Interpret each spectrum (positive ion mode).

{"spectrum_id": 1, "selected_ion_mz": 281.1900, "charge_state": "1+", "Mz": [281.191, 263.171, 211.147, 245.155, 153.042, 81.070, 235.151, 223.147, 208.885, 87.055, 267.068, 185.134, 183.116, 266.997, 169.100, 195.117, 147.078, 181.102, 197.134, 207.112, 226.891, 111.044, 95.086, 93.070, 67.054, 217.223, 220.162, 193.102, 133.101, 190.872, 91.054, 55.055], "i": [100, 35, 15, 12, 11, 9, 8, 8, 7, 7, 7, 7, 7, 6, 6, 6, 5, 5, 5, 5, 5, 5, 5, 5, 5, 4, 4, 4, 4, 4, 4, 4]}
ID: Ion formula C20H25O+; adduct and structure open. A better scan would help confirm this. RT 10.3 min. CE 32.

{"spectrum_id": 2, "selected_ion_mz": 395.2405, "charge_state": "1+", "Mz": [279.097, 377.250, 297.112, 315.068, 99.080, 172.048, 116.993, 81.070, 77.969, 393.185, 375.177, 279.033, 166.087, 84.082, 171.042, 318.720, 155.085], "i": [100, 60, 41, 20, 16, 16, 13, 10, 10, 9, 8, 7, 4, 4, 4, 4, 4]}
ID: Fragments with one fitting formula: 99.080 C6H11O+, 81.070 C6H9+. The spectrum may be mixed. RT 10.3 min. CE 32.

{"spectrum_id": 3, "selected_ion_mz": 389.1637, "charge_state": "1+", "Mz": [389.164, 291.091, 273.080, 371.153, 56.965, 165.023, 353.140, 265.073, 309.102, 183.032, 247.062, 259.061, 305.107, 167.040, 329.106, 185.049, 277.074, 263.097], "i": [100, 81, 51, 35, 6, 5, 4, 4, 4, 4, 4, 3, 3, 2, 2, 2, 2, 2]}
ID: Likely metal adduct ion. Estimated probability 0.53. RT 10.3 min. CE 32.

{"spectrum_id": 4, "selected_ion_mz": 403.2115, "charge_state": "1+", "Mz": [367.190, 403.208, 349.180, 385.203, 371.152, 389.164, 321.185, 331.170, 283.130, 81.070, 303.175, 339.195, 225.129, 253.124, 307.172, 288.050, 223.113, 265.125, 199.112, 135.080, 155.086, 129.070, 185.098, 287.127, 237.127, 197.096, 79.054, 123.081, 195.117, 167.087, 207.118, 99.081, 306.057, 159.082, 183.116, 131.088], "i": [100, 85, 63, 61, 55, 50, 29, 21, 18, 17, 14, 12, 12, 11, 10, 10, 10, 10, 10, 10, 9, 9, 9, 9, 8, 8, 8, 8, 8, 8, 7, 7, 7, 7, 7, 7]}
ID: Losses from the precursor: 2 H2O to 367.190, 3 H2O to 349.180, CH2O2 + H2O to 339.195. Fragments with one fitting formula: 155.086 C12H11+, 135.080 C9H11O+, 129.070 C10H9+, 123.081 C8H11O+, 81.070 C6H9+, 79.054 C6H7+. RT 10.3 min. CE 32.

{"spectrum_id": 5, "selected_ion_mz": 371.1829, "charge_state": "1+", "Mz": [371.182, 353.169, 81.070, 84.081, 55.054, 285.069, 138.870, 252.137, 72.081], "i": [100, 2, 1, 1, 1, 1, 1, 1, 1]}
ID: Fragments with one fitting formula: 84.081 C5H10N+, 81.070 C6H9+, 72.081 C4H10N+, 55.054 C4H7+. Possible markers: 84.081 (lysine or pipecolate immonium). RT 10.3 min. CE 32.

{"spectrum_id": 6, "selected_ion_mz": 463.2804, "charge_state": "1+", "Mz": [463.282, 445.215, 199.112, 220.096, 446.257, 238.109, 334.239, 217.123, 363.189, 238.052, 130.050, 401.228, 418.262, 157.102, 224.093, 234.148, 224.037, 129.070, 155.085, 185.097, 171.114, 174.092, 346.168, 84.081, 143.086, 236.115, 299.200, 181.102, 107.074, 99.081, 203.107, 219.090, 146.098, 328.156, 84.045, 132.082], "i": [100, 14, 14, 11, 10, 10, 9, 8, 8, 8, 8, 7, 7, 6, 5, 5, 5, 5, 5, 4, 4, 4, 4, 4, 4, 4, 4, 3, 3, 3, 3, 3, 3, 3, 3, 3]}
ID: Ion formula probably C25H39N2O6+. This ion alone may not settle the call. Estimated probability 0.89. RT 10.3 min. CE 32.

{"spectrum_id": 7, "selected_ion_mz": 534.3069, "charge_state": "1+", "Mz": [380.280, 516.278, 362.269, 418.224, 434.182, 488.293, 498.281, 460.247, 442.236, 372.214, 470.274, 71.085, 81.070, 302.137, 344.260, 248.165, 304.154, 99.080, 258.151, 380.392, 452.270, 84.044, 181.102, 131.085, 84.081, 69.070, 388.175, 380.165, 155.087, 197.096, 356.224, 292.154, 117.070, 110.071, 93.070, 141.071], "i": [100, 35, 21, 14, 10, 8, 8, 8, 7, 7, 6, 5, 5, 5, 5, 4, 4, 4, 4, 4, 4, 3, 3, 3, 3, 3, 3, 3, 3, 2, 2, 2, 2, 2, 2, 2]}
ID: Ion formula C29H44NO8+; adduct and structure open. A better scan would help confirm this. Estimated probability 0.91. The spectrum may be mixed. RT 10.3 min. CE 32.

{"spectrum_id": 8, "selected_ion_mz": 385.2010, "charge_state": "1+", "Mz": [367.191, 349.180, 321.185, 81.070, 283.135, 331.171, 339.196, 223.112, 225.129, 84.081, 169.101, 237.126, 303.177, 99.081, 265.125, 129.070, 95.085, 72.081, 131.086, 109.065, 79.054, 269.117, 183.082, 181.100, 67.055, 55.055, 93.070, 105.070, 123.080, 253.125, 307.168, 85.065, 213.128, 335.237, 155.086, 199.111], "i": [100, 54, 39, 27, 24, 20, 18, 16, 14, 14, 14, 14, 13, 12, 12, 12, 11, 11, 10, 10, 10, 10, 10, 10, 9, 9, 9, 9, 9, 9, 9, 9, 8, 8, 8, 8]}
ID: Losses from the precursor: H2O to 367.191, 2 H2O to 349.180, CH2O2 to 339.196, CH2O2 + H2O to 321.185. Fragments with one fitting formula: 169.101 C13H13+, 131.086 C10H11+, 129.070 C10H9+, 99.081 C6H11O+, 95.085 C7H11+, 84.081 C5H10N+, 81.070 C6H9+, 72.081 C4H10N+. RT 10.3 min. CE 32.

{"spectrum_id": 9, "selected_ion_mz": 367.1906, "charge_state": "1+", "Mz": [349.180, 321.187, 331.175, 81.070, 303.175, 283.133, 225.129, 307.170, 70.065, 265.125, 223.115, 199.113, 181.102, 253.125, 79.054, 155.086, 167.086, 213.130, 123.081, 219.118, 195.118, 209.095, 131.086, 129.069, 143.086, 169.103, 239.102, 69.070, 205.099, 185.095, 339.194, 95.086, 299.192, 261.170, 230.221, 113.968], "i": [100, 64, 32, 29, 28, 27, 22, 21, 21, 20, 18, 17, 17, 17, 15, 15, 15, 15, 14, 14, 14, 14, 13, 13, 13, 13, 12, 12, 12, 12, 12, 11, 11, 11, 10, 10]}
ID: Losses from the precursor: H2O to 349.180. Fragments with one fitting formula: 167.086 C13H11+, 155.086 C12H11+, 131.086 C10H11+, 123.081 C8H11O+, 81.070 C6H9+, 79.054 C6H7+, 70.065 C4H8N+, 69.070 C5H9+. Possible markers: 70.065 (proline immonium). The spectrum may be mixed. RT 10.4 min. CE 32.

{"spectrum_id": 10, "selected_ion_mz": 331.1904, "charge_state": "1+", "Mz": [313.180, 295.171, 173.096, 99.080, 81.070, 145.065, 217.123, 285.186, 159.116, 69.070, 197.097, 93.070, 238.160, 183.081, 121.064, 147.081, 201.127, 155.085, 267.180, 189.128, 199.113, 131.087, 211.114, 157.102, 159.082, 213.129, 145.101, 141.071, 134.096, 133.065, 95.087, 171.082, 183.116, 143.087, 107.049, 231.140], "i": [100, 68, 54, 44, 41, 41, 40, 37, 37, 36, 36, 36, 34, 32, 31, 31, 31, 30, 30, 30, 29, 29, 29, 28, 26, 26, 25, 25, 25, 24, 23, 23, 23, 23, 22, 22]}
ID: Losses from the precursor: H2O to 313.180, CH2O2 to 285.186. Fragments with one fitting formula: 157.102 C12H13+, 155.085 C12H11+, 145.101 C11H13+, 134.096 C9H12N+, 99.080 C6H11O+, 93.070 C7H9+, 81.070 C6H9+, 69.070 C5H9+. RT 10.4 min. CE 32.

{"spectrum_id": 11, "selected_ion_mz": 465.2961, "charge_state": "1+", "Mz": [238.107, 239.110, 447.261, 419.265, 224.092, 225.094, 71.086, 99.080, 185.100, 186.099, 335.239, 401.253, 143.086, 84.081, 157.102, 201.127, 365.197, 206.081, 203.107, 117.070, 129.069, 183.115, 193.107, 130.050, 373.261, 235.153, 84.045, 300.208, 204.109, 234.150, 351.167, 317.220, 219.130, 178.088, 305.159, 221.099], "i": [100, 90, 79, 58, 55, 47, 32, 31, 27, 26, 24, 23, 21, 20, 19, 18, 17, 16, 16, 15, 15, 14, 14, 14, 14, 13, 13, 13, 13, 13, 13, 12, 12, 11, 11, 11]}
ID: Ion formula probably C25H41N2O6+. A better scan would help confirm this. Estimated probability 0.79. The spectrum may be mixed. RT 10.4 min. CE 32.

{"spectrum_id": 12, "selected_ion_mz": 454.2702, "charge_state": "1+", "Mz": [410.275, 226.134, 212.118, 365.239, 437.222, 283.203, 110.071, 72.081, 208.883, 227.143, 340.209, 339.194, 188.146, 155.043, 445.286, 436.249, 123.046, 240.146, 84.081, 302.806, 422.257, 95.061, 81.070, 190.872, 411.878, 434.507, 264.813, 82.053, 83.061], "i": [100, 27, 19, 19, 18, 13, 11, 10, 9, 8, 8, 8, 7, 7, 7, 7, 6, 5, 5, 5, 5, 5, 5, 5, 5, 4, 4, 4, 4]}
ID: Fragments with one fitting formula: 84.081 C5H10N+, 72.081 C4H10N+. The spectrum may be mixed. RT 10.4 min. CE 32.

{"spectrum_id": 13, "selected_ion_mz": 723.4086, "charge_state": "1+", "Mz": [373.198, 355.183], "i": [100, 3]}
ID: Ion formula probably C40H60NaO10+. Estimated probability 0.71. RT 10.4 min. CE 32.

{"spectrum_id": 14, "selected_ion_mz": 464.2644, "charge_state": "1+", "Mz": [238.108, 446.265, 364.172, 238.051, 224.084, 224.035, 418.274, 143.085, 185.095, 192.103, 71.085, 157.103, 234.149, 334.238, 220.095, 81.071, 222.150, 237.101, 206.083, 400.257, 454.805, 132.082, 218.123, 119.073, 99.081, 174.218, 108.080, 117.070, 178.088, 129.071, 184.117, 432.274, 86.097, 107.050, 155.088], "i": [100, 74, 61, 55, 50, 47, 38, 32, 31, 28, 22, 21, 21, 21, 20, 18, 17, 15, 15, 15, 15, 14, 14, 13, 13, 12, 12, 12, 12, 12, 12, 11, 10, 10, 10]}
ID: Ion formula probably C25H38NO7+. A better scan would help confirm this. Estimated probability 0.79. RT 10.4 min. CE 32.

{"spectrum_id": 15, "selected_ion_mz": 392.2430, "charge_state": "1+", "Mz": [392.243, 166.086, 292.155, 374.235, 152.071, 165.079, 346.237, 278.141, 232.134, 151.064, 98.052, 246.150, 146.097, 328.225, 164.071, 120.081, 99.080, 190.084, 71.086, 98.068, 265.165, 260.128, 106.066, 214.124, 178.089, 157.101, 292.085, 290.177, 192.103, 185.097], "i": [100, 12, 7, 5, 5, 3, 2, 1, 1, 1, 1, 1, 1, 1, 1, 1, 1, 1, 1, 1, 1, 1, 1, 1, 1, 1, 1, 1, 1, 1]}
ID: Ion C22H34NO5+, likely [M+H]+ of C22H33NO5; structure open. Estimated probability 0.86. RT 10.4 min. CE 32.

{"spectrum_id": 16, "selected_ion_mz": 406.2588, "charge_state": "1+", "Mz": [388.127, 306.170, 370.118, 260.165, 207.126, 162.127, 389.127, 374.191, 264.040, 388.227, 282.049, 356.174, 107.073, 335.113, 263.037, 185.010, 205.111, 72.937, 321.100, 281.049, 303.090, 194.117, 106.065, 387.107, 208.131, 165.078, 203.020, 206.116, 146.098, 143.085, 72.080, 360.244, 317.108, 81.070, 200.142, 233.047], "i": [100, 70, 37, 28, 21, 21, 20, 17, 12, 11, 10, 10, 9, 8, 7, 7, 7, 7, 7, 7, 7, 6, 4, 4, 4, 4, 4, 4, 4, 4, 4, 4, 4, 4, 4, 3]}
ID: Ion formula probably C23H36NO5+. This ion alone may not settle the call. The spectrum may be mixed. RT 10.4 min. CE 32.

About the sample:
Organism or sample type: Homo sapiens
Mass spectrometer: Thermo Q Exactive HF-X Orbitrap
Preparation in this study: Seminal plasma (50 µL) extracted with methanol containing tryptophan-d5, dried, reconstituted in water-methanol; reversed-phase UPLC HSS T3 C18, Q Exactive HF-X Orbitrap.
Birth outcome: Live birth
Material: seminal plasma
Clinical group: low semen quality
Sample metadata: chromatography: Reversed phase; Acquity UPLC HSS T3 C18 (100 x 2.1mm, 1.8um)
Dataset: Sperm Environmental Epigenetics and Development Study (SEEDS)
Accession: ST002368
